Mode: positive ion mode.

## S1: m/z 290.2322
99.0441 36 C5H7O2+
123.0442 59 C7H7O2+
123.0803 32
125.0597 25 C7H9O2+
139.0391 100
143.0948 24
202.1073 26
209.1176 24
209.1537 60 C13H21O2+ loss of C2H11NO2
255.1226 34
Interpretation: Ion formula probably C15H32NO4+. A better scan would help confirm this. Estimated probability 0.73. tR 2.1 min.

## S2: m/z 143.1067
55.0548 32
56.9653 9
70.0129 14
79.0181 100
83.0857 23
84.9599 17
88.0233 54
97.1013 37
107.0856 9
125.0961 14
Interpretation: Ion C8H15O2+, likely [M+H]+ of C8H14O2; structure open. Some main peaks are unassigned, so the spectrum may be mixed. tR 2.4 min.

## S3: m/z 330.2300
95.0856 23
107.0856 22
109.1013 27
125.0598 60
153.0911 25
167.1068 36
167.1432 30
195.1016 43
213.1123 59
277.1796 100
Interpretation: By mass alone: 109.1013 C8H13+, 107.0856 C8H11+, 95.0856 C7H11+. tR 2.9 min.

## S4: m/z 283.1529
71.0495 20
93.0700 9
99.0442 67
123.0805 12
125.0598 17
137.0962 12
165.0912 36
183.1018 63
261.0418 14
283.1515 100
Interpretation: Candidate ion formulas, none certain: C15H23O5+ 0.83. If C15H23O5+: peaks explained: 183.1018 C10H15O3+, 165.0912 C10H13O2+, 137.0962 C9H13O+, 125.0598 C7H9O2+, 99.0442 C5H7O2+, 93.0700 C7H9+, 71.0495 C4H7O+. Mass differences fit C6H10O4 to 137.0962. tR 2.7 min.

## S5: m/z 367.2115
59.0497 40 C3H7O+
99.0441 26 C5H7O2+
107.0856 8 C8H11+
109.0649 11 C7H9O+
117.0911 11 C6H13O2+
125.0961 10
165.0907 11 C10H13O2+
225.1100 8
349.2006 13 C20H29O5+ loss of H2O
367.2100 100 C20H31O6+ (precursor)
Interpretation: Composition C20H31O6+; not identified further. A better scan would help confirm this. Estimated probability 0.93. tR 3.2 min.

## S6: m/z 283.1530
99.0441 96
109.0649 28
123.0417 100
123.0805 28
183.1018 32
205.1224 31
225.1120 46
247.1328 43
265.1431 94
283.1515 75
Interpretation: Mass differences fit H2O to 265.1431, 2 H2O to 247.1328. tR 2.4 min.

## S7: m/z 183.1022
95.0492 76 C6H7O+ loss of C4H8O2
95.0856 25 C7H11+ loss of C3H4O3
113.9637 48
123.0441 100 C7H7O2+ loss of C3H8O
123.0804 30
125.0598 23 C7H9O2+ loss of C3H6O
131.9742 24
140.0468 25 C7H8O3+•
155.0703 33 C8H11O3+ loss of C2H4
165.0911 27 C10H13O2+ loss of H2O
Interpretation: Ion C10H15O3+, likely [M+H]+ of C10H14O3; structure open. Estimated probability 0.78. tR 2.2 min.

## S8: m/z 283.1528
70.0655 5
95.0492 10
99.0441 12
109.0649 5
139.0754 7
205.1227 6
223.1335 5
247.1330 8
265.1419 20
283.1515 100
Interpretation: Mass differences fit H2O to 265.1419, 2 H2O to 247.1330. By mass alone: 70.0655 C4H8N+. Possible markers: 70.0655 (proline immonium). tR 2.2 min.

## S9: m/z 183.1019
95.0492 77 C6H7O+ loss of C4H8O2
99.0441 29 C5H7O2+ loss of C5H8O
113.9638 74
123.0442 100 C7H7O2+ loss of C3H8O
123.0805 36
125.0599 36 C7H9O2+ loss of C3H6O
131.9743 33
151.0700 29
155.0704 31 C8H11O3+ loss of C2H4
165.0913 32 C10H13O2+ loss of H2O
Interpretation: Ion C10H15O3+, likely [M+H]+ of C10H14O3; structure open. Estimated probability 0.79. tR 2.4 min.

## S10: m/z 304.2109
97.0649 48 C6H9O+
99.0441 100 C5H7O2+
107.0855 58 C8H11+
125.0963 90
127.0755 55 C7H11O2+
137.0598 47 C8H9O2+
163.1119 93 C11H15O+
249.1851 75
251.1276 62
269.1360 55
Interpretation: Ion formula probably C15H30NO5+. A better scan would help confirm this. Estimated probability 0.75. tR 2.4 min.

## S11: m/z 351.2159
81.0701 1 C6H9+
99.0442 2 C5H7O2+
109.0649 4 C7H9O+
125.0961 2
235.0943 20 C11H16NaO4+
251.1250 2 C12H20NaO4+
277.1046 2
293.1361 5 C14H22NaO5+ loss of C4H10
333.2047 3 C18H30NaO4+ loss of H2O
351.2148 100 C18H32NaO5+ (precursor)
Interpretation: Ion formula probably C18H32NaO5+. Estimated probability 0.61. tR 3.0 min.

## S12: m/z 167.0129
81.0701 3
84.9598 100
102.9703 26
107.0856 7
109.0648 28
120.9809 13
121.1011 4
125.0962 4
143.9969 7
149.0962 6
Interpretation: Probably not a sample metabolite as such: calcium adduct ion, CaC5H7N2O2+. Estimated probability 0.54. tR 2.0 min.

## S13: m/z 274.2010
95.0491 52 C6H7O+
99.0442 86 C5H7O2+
109.0649 47 C7H9O+
153.0912 52
203.1068 40
211.1330 47 C12H19O3+ loss of C2H9NO
221.1175 87
232.9282 58
239.1278 100
250.9383 38
Interpretation: Ion formula probably C14H28NO4+. A better scan would help confirm this. Estimated probability 0.76. tR 2.0 min.

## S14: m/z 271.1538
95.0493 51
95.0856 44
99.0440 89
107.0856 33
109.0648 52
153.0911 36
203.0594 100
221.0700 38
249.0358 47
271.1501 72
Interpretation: By mass alone: 107.0856 C8H11+, 95.0856 C7H11+. tR 1.8 min.

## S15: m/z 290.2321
99.0441 43 C5H7O2+
123.0806 33
125.0962 34
127.1118 25 C8H15O+
149.0964 24 C10H13O+
153.0912 27 C9H13O2+
195.1017 72
209.1537 92 C13H21O2+ loss of C2H11NO2
237.1125 100
255.1223 65
Interpretation: Ion formula probably C15H32NO4+. Estimated probability 0.61. tR 2.2 min.

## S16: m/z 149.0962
91.0544 29 C7H7+ loss of C3H6O
93.0701 24 C7H9+ loss of C3H4O
99.0034 18
105.0700 31 C8H9+ loss of C2H4O
107.0856 42 C8H11+ loss of C2H2O
121.0650 20 C8H9O+ loss of C2H4
121.1014 17
122.0193 60
131.0856 34 C10H11+ loss of H2O
149.0963 100 C10H13O+ (precursor)
Interpretation: Composition C10H13O+; not identified further. Estimated probability 1.00. tR 1.9 min.

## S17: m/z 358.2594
99.0441 31 C5H7O2+
125.0961 33
153.0910 32 C9H13O2+
165.0912 25 C10H13O2+
167.1069 28 C10H15O2+
183.1018 100 C10H15O3+
195.1016 48 C11H15O3+
277.1795 44 C17H25O3+ loss of C2H11NO2
295.1899 68 C17H27O4+ loss of C2H9NO
323.1849 23
Interpretation: Ion C19H36NO5+, likely [M+NH4]+ of C19H32O5; structure open. Estimated probability 0.82. tR 3.1 min.

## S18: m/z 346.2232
99.0441 100 C5H7O2+
123.0805 44
137.0596 43 C8H9O2+
153.0912 79 C9H13O2+
177.0911 85 C11H13O2+
183.1018 43 C10H15O3+
209.1174 49
211.1328 61 C12H19O3+
293.1744 76 C17H25O4+ loss of 2 H2O + NH3
311.1841 58 C17H27O5+ loss of H2O + NH3
Interpretation: Ion C17H32NO6+, likely [M+NH4]+ of C17H28O6; structure open. Estimated probability 0.85. tR 2.7 min.

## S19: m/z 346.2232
99.0442 30 C5H7O2+
109.0651 16 C7H9O+
121.1012 39
165.0912 15 C10H13O2+
183.1019 18 C10H15O3+
211.0756 100
247.1332 31 C15H19O3+ loss of C2H13NO3
265.1437 99 C15H21O4+ loss of C2H11NO2
283.1537 76 C15H23O5+ loss of C2H9NO
299.1170 20
Interpretation: Ion formula probably C17H32NO6+. A better scan would help confirm this. Estimated probability 0.58. tR 2.0 min.

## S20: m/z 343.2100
59.0497 100 C3H7O+
71.0495 12 C4H7O+
95.0856 10 C7H11+
99.0441 14 C5H7O2+
101.0597 11 C5H9O2+
107.0492 12 C7H7O+
107.0857 10 C8H11+
109.0648 11 C7H9O+
125.0962 13
181.0497 38 C9H9O4+
Interpretation: Ion C18H31O6+, likely [M+H]+ of C18H30O6; structure open. A better scan would help confirm this. Estimated probability 0.75. tR 3.2 min.

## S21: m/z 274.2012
95.0493 57 C6H7O+
97.0649 87 C6H9O+
99.0442 56 C5H7O2+
109.1014 73 C8H13+
111.0806 68 C7H11O+
141.0908 42 C8H13O2+
173.1176 78 C9H17O3+
181.0860 48
221.1177 66
239.1281 100
Interpretation: Ion C14H28NO4+, likely [M+NH4]+ of C14H24O4; structure open. Estimated probability 0.85. tR 2.4 min.

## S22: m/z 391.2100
57.0704 4 C4H9+
71.0859 8 C5H11+
99.0441 4 C5H7O2+
107.0856 4 C8H11+
125.0961 4
137.0597 13 C8H9O2+
149.0235 43 C8H5O3+
167.0342 5 C8H7O4+
373.1986 8 C20H30NaO5+ loss of H2O
391.2103 100 C20H32NaO6+ (precursor)
Interpretation: Ion formula probably C20H32NaO6+. Estimated probability 0.56. tR 3.2 min.

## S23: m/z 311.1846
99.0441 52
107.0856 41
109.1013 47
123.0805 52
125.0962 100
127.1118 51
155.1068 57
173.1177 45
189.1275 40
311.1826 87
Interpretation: Candidate ion formulas, none certain: C17H27O5+ 0.89. If C17H27O5+: peaks explained: 189.1275 C13H17O+, 173.1177 C9H17O3+, 155.1068 C9H15O2+, 127.1118 C8H15O+, 109.1013 C8H13+, 107.0856 C8H11+, 99.0441 C5H7O2+. tR 2.4 min.

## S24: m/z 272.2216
81.0700 42 C6H9+
93.0699 39 C7H9+
95.0856 59 C7H11+
99.0441 77 C5H7O2+
107.0856 40 C8H11+
109.0646 43 C7H9O+
109.1012 40 C8H13+
127.0754 100 C7H11O2+
133.1013 38
167.1066 37
Interpretation: Ion formula probably C15H30NO3+. Estimated probability 0.56. tR 3.0 min.

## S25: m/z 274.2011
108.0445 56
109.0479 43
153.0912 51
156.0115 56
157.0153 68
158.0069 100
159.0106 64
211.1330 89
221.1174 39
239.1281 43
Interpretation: Ion formula probably C14H28NO4+. A better scan would help confirm this. Some main peaks are unassigned, so the spectrum may be mixed. tR 2.2 min.

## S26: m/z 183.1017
93.0699 48 C7H9+ loss of C3H6O3
95.0856 50 C7H11+ loss of C3H4O3
97.0649 82 C6H9O+ loss of C4H6O2
99.0441 73 C5H7O2+ loss of C5H8O
113.9637 100
123.0804 73
125.0598 91 C7H9O2+ loss of C3H6O
131.9743 50
137.0961 62 C9H13O+ loss of CH2O2
165.0912 75 C10H13O2+ loss of H2O
Interpretation: Composition C10H15O3+; not identified further. Estimated probability 0.99. tR 1.9 min.

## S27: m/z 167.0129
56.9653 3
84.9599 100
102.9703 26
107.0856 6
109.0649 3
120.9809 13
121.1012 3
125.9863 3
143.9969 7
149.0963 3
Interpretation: Likely inorganic or metal-containing ion. Estimated probability 0.80. tR 2.7 min.

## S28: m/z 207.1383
84.9599 58
102.9703 13
107.0857 10 C8H11+
119.0856 10 C9H11+ loss of C4H8O2
125.9863 10
143.9969 29
147.1170 11 C11H15+ loss of C2H4O2
149.0963 53 C10H13O+ loss of C3H6O
189.1275 15 C13H17O+ loss of H2O
207.1382 100 C13H19O2+ (precursor)
Interpretation: Composition C13H19O2+; not identified further. Estimated probability 1.00. tR 2.6 min.

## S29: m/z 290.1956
70.0655 9 C4H8N+
123.0440 54 C7H7O2+
139.0390 100 C7H7O3+
147.0442 19 C9H7O2+
151.0389 17 C8H7O3+
165.0547 17
195.1012 9 C11H15O3+ loss of C3H13NO2
209.1167 12 C12H17O3+ loss of C2H11NO2
237.1122 15
255.1230 12
Interpretation: Ion formula probably C14H28NO5+. A better scan would help confirm this. Estimated probability 0.78. tR 1.8 min.

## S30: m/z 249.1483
107.0857 23 C8H11+
109.0649 20 C7H9O+
125.0963 27
135.0806 20
149.0963 37 C10H13O+
189.1277 39 C13H17O+ loss of C2H4O2
191.1068 30 C12H15O2+ loss of C3H6O
231.1382 41 C15H19O2+ loss of H2O
245.0697 44
249.1479 100 C15H21O3+ (precursor)
Interpretation: Composition C15H21O3+; not identified further. Estimated probability 0.95. tR 2.7 min.

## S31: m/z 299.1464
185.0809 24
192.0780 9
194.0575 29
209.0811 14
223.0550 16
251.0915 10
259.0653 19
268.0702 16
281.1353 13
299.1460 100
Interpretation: Mass differences fit H2O to 281.1353. tR 1.8 min.

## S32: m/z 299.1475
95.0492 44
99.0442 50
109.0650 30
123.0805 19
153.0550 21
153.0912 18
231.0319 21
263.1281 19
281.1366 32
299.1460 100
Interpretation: Candidate ion formulas, none certain: C14H20N4NaO2+ 0.12. Mass differences fit H2O to 281.1366. By mass alone: 153.0550 C8H9O3+, 109.0650 C7H9O+, 99.0442 C5H7O2+. tR 2.0 min.

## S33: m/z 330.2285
93.0700 45 C7H9+
99.0442 50 C5H7O2+
107.0856 66 C8H11+
109.0650 46 C7H9O+
109.1013 66 C8H13+
123.1169 57 C9H15+
127.0755 63 C7H11O2+
133.1012 46
151.1120 100 C10H15O+
209.1173 48
Interpretation: Ion formula probably C17H32NO5+. A better scan would help confirm this. Estimated probability 0.73. tR 2.4 min.
Candidates for C17H28O5 [M+NH4]+, with the chance of each: Arteether, CCOC1OC2OC3(C)CCC4C(C)CCC(C1C)C24OO3 (15%) | other (85%)

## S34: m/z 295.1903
81.0701 75 C6H9+
95.0856 83 C7H11+
99.0441 63 C5H7O2+
102.0915 69
107.0856 59 C8H11+
109.0648 67 C7H9O+
123.1168 89 C9H15+
125.0598 58 C7H9O2+
151.0392 82 C8H7O3+
209.1174 100 C12H17O3+ loss of C5H10O
Interpretation: Ion C17H27O4+, likely [M+H]+ of C17H26O4; structure open. Estimated probability 0.77. tR 2.5 min.

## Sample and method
Organism or sample type: Homo sapiens
Mass spectrometer: Q Exactive
Study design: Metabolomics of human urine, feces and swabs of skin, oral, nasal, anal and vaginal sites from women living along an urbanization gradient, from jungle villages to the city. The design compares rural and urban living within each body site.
Material: arm skin
Clinical group: healthy
Method: C18 positive ESI, Q Exactive
Extract: ethanol-water (9:1)
Project: Amerindians UrbanizationGradient
Repository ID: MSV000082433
